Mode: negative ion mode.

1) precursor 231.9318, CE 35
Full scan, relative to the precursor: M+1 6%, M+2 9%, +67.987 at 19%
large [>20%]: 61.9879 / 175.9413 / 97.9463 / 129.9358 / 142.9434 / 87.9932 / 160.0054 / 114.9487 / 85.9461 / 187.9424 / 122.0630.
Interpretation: Reads as inorganic or metal-containing ion. RT = 7.8 min

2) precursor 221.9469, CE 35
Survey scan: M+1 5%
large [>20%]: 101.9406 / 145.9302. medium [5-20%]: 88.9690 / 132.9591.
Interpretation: Reads as inorganic or metal-containing ion. RT = 7.8 min

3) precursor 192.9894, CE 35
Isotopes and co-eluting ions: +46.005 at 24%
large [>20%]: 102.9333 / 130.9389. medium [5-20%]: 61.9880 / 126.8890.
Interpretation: Reads as inorganic or metal-containing ion. This scan alone may not settle the call. RT = 7.8 min

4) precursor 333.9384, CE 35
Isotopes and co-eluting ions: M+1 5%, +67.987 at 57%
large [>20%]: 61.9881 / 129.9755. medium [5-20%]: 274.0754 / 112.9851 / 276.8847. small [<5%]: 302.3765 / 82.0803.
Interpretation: Reads as salt cluster ion (C4H4NO11Na4-). RT = 7.8 min

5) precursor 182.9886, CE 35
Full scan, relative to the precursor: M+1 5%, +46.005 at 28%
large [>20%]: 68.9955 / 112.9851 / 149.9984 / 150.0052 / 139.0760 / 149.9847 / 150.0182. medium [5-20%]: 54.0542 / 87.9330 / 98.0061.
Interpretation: Best ion formula, uncertain: C3HF6O2-. This scan alone may not settle the call. Some main peaks are unassigned, so the spectrum may be mixed. RT = 7.8 min

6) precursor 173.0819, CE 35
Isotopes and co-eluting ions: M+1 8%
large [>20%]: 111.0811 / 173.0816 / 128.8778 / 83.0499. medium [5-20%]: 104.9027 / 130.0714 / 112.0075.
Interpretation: Likely Suberic acid, O=C(O)CCCCCCC(=O)O (C8H14O4, [M-H]-). RT = 7.9 min.
Fragment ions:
- 83.0499 C5H7O-
- 111.0811 C7H11O-
- 173.0816 precursor
Chance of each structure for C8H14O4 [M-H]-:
- 0.74 Suberic acid, O=C(O)CCCCCCC(=O)O
- 0.26 other

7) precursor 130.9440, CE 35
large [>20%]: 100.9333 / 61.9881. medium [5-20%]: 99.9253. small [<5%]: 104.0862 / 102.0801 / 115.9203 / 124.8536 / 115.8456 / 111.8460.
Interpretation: Reads as inorganic or metal-containing ion. RT = 7.9 min

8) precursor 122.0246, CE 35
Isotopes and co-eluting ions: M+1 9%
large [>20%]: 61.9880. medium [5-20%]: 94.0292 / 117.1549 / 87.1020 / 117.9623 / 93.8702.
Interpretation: Best ion formula, uncertain: C6H4NO2-. This scan alone may not settle the call. Some main peaks are unassigned, so the spectrum may be mixed. RT = 7.9 min

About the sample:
Organism: Vibrio cholerae
MS platform: Thermo Fusion Orbitrap
Sample: strain: N16961 background; material: bacterial cells; method: rp neg; factor: mutanat; sample source: Bacterial origin
Title: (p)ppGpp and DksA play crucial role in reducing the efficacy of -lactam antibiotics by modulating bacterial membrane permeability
